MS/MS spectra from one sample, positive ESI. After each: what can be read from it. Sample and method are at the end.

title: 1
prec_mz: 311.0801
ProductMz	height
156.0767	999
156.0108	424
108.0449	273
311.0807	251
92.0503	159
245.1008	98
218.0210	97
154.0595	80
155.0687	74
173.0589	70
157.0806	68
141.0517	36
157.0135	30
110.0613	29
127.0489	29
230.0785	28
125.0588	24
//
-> [M+H]+ of C12H14N4O4S, probably Sulfadimethoxine, COc1cc(NS(=O)(=O)c2ccc(N)cc2)nc(OC)n1. Class: Benzene and substituted derivatives. (p = 0.79). RT 4.3 min.
Annotated peaks: 311.0807: C12H15N4O4S+ precursor; 156.0767: C6H10N3O2+; 156.0108: C6H6NO2S+; 108.0449: C6H6NO+; 92.0503: C6H6N+
Possible structures for C12H14N4O4S [M+H]+ (probability): Sulfadimethoxine, COc1cc(NS(=O)(=O)c2ccc(N)cc2)nc(OC)n1 79%; sulphamoprine, COc1cc(OC)nc(NS(=O)(=O)c2ccc(N)cc2)n1 9%; Sulfadoxine, COc1ncnc(NS(=O)(=O)c2ccc(N)cc2)c1OC 5%; something else 7%

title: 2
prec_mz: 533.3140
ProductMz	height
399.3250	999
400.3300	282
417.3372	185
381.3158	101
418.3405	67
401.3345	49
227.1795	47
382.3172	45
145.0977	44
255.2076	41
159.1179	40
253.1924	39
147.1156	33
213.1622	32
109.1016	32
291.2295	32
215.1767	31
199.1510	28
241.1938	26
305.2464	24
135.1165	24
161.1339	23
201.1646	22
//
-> The ion is C27H49O8S+. This ion alone may not settle the call. Much of the strong signal is not assigned to this ion. RT 5.4 min.

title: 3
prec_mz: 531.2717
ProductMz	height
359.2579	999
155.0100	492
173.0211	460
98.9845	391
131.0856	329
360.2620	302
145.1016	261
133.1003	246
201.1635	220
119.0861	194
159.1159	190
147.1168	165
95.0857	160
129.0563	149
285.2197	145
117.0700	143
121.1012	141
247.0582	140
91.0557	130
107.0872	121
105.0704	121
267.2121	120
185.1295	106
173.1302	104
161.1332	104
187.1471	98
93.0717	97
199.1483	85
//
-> Tentatively the lipid LPG 20:5 (C26H43O9P, [M+H]+). (p = 0.58). RT 6.6 min.
Annotated peaks: 359.2579: C23H35O3+; 247.0582: C6H16O8P+; 201.1635: C15H21+; 199.1483: C15H19+; 173.0211: C3H10O6P+; 161.1332: C12H17+; 159.1159: C12H15+; 155.0100: C3H8O5P+; 147.1168: C11H15+; 145.1016: C11H13+; 133.1003: C10H13+; 131.0856: C10H11+; 121.1012: C9H13+; 119.0861: C9H11+; 117.0700: C9H9+; 105.0704: C8H9+; 98.9845: H4O4P+; 95.0857: C7H11+

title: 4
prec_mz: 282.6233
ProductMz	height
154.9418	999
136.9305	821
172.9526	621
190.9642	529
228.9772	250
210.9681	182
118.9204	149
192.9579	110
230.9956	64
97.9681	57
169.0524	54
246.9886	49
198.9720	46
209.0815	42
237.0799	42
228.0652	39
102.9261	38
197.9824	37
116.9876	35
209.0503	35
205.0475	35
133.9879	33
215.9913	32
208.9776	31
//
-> Reads as inorganic or metal-containing ion. (p = 0.80). RT 6.7 min.

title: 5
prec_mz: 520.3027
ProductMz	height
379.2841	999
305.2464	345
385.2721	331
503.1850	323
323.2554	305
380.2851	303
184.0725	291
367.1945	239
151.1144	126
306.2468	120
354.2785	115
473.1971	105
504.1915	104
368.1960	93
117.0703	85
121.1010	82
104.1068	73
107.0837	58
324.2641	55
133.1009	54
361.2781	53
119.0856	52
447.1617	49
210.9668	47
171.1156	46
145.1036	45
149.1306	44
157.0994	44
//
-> Best ion formula, uncertain: C25H47NO8P+. Class: Glycerophospholipids. (p = 0.85). RT 6.8 min.
Annotated peaks: 385.2721: C18H42O6P+; 379.2841: C23H39O4+; 354.2785: C24H36NO+; 305.2464: C20H33O2+; 184.0725: C5H15NO4P+; 133.1009: C10H13+; 121.1010: C9H13+; 119.0856: C9H11+; 117.0703: C9H9+; 104.1068: C5H14NO+

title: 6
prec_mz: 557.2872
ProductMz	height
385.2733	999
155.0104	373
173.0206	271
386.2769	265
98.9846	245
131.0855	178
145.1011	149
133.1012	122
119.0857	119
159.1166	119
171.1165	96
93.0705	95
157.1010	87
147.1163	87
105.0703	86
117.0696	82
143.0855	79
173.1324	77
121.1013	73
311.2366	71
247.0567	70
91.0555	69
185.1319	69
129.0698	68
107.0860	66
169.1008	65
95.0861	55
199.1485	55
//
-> Tentatively the lipid LPG 22:6 (C28H45O9P, [M+H]+). (p = 0.69). RT 6.9 min.
Annotated peaks: 385.2733: C25H37O3+; 311.2366: C22H31O+; 199.1485: C15H19+; 185.1319: C14H17+; 173.1324: C13H17+; 173.0206: C3H10O6P+; 171.1165: C13H15+; 169.1008: C13H13+; 159.1166: C12H15+; 157.1010: C12H13+; 155.0104: C3H8O5P+; 147.1163: C11H15+; 145.1011: C11H13+; 143.0855: C11H11+; 133.1012: C10H13+; 131.0855: C10H11+; 129.0698: C10H9+; 121.1013: C9H13+; 119.0857: C9H11+; 117.0696: C9H9+; 107.0860: C8H11+; 105.0703: C8H9+; 98.9846: H4O4P+; 95.0861: C7H11+; 93.0705: C7H9+

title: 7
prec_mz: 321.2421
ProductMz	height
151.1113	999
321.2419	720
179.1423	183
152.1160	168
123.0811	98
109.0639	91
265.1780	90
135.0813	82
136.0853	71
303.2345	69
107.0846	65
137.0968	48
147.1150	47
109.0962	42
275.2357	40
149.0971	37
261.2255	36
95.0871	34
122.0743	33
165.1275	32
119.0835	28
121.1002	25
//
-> The ion is C20H33O3+. A better scan would help confirm this. (p = 0.98). RT 7.2 min.
Annotated peaks: 321.2419: C20H33O3+ precursor; 179.1423: C12H19O+; 151.1113: C10H15O+; 137.0968: C9H13O+; 135.0813: C9H11O+; 123.0811: C8H11O+; 109.0639: C7H9O+; 107.0846: C8H11+

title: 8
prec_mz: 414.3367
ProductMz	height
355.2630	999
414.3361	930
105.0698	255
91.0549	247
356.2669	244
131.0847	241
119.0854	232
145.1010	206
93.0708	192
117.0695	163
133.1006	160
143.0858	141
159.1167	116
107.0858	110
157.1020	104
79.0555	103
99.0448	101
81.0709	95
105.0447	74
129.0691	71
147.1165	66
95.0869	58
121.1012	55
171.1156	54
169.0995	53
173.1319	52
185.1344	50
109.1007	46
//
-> Probably FA 22:6 ester of choline, C27H44NO2, as [M]+. (p = 0.73). RT 7.3 min.
Annotated peaks: 414.3361: C27H44NO2+ precursor; 355.2630: C24H35O2+ (loss of C3H9N); 173.1319: C13H17+; 159.1167: C12H15+; 157.1020: C12H13+; 147.1165: C11H15+; 145.1010: C11H13+; 143.0858: C11H11+; 133.1006: C10H13+; 131.0847: C10H11+; 129.0691: C10H9+; 121.1012: C9H13+; 119.0854: C9H11+; 117.0695: C9H9+; 109.1007: C8H13+; 107.0858: C8H11+; 105.0698: C8H9+; 99.0448: C5H7O2+; 93.0708: C7H9+; 91.0549: C7H7+

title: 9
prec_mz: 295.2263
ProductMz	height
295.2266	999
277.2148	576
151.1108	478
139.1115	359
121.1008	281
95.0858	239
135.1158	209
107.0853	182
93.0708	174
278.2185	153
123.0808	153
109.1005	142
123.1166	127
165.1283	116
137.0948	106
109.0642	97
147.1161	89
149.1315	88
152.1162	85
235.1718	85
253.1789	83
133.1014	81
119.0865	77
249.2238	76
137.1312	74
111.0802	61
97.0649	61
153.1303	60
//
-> The ion is C18H31O3+. (p = 1.00). RT 8.0 min.
Annotated peaks: 295.2266: C18H31O3+ precursor; 253.1789: C15H25O3+ (loss of C3H6); 165.1283: C11H17O+; 151.1108: C10H15O+; 149.1315: C11H17+; 147.1161: C11H15+; 139.1115: C9H15O+; 133.1014: C10H13+; 123.1166: C9H15+; 123.0808: C8H11O+; 121.1008: C9H13+; 119.0865: C9H11+; 111.0802: C7H11O+; 109.1005: C8H13+; 109.0642: C7H9O+; 107.0853: C8H11+; 97.0649: C6H9O+; 95.0858: C7H11+; 93.0708: C7H9+

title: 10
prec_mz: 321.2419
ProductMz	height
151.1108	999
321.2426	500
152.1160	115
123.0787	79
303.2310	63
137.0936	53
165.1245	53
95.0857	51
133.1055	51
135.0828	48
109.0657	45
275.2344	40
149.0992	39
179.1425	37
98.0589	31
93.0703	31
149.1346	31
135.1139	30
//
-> The ion is C20H33O3+. A better scan would help confirm this. (p = 0.98). RT 8.1 min.
Annotated peaks: 321.2426: C20H33O3+ precursor; 303.2310: C20H31O2+ (loss of H2O); 151.1108: C10H15O+; 109.0657: C7H9O+; 95.0857: C7H11+
Possible structures for C20H32O3 [M+H]+ (probability): 12,15-Epoxy-13,14-dimethyloctadeca-12,14,16-trienoic acid, CC=Cc1oc(CCCCCCCCCCC(=O)O)c(C)c1C 40%; 6-Oxocativic acid, CC1=CC(=O)C2C(C)(C)CCCC2(C)C1CCC(C)CC(=O)O 6%; something else 54%

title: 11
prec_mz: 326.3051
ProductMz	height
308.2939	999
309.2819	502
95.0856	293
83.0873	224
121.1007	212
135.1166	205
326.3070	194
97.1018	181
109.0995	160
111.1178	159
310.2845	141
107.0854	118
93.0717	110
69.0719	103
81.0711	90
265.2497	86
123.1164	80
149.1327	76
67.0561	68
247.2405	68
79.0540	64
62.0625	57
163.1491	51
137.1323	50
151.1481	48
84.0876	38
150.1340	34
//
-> Best ion formula, uncertain: C20H40NO2+. A better scan would help confirm this. (p = 0.78). RT 8.1 min.
Annotated peaks: 326.3070: C20H40NO2+ precursor; 308.2939: C20H38NO+ (loss of H2O); 163.1491: C12H19+; 151.1481: C11H19+; 149.1327: C11H17+; 137.1323: C10H17+; 135.1166: C10H15+; 123.1164: C9H15+; 121.1007: C9H13+; 111.1178: C8H15+; 107.0854: C8H11+; 97.1018: C7H13+; 95.0856: C7H11+; 79.0540: C6H7+

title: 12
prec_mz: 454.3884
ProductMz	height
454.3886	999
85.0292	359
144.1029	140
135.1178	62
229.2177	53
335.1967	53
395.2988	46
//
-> The ion is C27H52NO4+. Class: Fatty Acyls. A better scan would help confirm this. (p = 0.98). RT 8.2 min.
Annotated peaks: 454.3886: C27H52NO4+ precursor; 144.1029: C7H14NO2+; 85.0292: C4H5O2+

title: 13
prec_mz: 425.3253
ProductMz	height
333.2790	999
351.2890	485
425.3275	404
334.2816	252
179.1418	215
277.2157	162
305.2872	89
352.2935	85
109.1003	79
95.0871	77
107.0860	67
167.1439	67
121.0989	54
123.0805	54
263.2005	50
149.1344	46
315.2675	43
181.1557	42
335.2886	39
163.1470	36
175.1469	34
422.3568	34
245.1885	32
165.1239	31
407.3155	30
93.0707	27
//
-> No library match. Ranked ion formulas (unconfirmed): C25H45O5+ (46% of fragment height). If right, neutral C25H44O5, [M+H]+. Under C25H45O5+: assigned ions: 351.2890 C22H39O3+, 333.2790 C22H37O2+, 315.2675 C22H35O+, 277.2157 C18H29O2+, 263.2005 C17H27O2+, 167.1439 C11H19O+, 123.0805 C8H11O+, 109.1003 C8H13+, 107.0860 C8H11+. RT 8.7 min.

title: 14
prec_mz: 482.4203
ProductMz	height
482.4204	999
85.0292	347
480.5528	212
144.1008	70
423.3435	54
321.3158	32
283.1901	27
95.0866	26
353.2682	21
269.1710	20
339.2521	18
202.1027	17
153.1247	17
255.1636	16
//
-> Tentatively the lipid CAR 22:1 (C29H56NO4, [M]+). A better scan would help confirm this. (p = 0.55). RT 8.8 min.
Annotated peaks: 482.4204: C29H56NO4+ precursor; 353.2682: C21H37O4+; 339.2521: C20H35O4+; 321.3158: C22H41O+; 283.1901: C16H27O4+; 85.0292: C4H5O2+

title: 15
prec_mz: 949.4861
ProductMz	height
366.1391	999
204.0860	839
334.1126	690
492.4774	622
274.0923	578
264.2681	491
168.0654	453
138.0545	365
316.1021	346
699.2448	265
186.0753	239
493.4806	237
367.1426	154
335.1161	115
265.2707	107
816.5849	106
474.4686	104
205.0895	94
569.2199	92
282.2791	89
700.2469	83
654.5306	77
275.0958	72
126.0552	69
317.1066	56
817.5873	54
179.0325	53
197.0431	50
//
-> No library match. No formula scored well. By mass alone: 168.0654 C8H10NO3+, 126.0552 C6H8NO2+. RT 9.1 min.

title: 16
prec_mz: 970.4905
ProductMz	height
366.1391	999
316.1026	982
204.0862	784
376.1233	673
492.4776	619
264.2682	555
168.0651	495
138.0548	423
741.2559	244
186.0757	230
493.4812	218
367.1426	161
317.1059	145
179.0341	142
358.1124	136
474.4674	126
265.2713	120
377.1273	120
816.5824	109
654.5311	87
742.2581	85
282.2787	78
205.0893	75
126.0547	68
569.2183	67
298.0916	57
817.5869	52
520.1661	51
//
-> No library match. No formula scored well. By mass alone: 138.0548 C7H8NO2+, 126.0547 C6H8NO2+. RT 9.1 min.

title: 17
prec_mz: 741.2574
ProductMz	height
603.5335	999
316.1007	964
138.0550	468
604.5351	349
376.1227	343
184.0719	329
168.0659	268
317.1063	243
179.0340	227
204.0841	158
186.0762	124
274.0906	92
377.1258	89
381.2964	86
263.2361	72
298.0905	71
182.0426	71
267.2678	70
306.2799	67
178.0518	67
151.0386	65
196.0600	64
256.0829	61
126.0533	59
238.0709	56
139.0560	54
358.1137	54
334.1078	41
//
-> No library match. No formula scored well. By mass alone: 168.0659 C8H10NO3+, 138.0550 C7H8NO2+. RT 9.1 min.

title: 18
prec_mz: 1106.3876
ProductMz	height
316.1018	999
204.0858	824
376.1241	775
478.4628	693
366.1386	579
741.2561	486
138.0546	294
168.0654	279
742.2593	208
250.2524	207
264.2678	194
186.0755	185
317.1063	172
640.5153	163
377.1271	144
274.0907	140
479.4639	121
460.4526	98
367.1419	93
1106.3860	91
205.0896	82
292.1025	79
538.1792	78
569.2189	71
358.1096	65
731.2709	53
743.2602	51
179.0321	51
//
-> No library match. No formula scored well. By mass alone: 168.0654 C8H10NO3+, 138.0546 C7H8NO2+. RT 9.1 min.

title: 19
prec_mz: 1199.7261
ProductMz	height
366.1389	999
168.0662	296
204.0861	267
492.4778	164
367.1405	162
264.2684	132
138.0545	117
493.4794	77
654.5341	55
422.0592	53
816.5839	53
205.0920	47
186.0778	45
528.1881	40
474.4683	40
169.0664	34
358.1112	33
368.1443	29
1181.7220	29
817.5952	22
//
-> [M+H]+ of C58H106N2O23; a weak lead is Gb4Cer d18:1/14:0, CCCCCCCCCCCCCC=CC(O)C(COC1OC(CO)C(OC2OC(CO)C(OC3OC(CO)C(O)C(OC4OC(CO)C(O)C(O)C4NC(C)=O)C3O)C(O)C2O)C(O)C1O)NC(=O)CCCCCCCCCCCCC or something close to it. Class: Sphingolipids. A better scan would help confirm this. (p = 0.52). RT 9.1 min.
Annotated peaks: 816.5839: C44H82NO12+; 492.4778: C32H62NO2+; 366.1389: C14H24NO10+; 264.2684: C18H34N+; 204.0861: C8H14NO5+; 168.0662: C8H10NO3+; 138.0545: C7H8NO2+
Possible structures for C58H106N2O23 [M+H]+ (probability): GA1 d18:1/14:0, CCCCCCCCCCCCCC=CC(O)C(COC1OC(CO)C(OC2OC(CO)C(OC3OC(CO)C(O)C(OC4OC(CO)C(O)C(O)C4O)C3NC(C)=O)C(O)C2O)C(O)C1O)NC(=O)CCCCCCCCCCCCC 18%; Gb4Cer d18:1/14:0, CCCCCCCCCCCCCC=CC(O)C(COC1OC(CO)C(OC2OC(CO)C(OC3OC(CO)C(O)C(OC4OC(CO)C(O)C(O)C4NC(C)=O)C3O)C(O)C2O)C(O)C1O)NC(=O)CCCCCCCCCCCCC 7%; GA1 d20:1/12:0, CCCCCCCCCCCCCCCC=CC(O)C(COC1OC(CO)C(OC2OC(CO)C(OC3OC(CO)C(O)C(OC4OC(CO)C(O)C(O)C4O)C3NC(C)=O)C(O)C2O)C(O)C1O)NC(=O)CCCCCCCCCCC 4%; iGb4Cer d18:1/14:0, CCCCCCCCCCCCCC=CC(O)C(COC1OC(CO)C(OC2OC(CO)C(O)C(OC3OC(CO)C(O)C(OC4OC(CO)C(O)C(O)C4NC(C)=O)C3O)C2O)C(O)C1O)NC(=O)CCCCCCCCCCCCC 4%; something else 67%

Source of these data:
Source given for the study: food metagenome
Acquired on: maXis
Method: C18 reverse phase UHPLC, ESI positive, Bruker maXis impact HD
Material: Herring_raw
Extract: ethanol-water (19:1)
Setting: solid material, frozen
Study: GFOP - Food - Beverage - Data set 1
Accession: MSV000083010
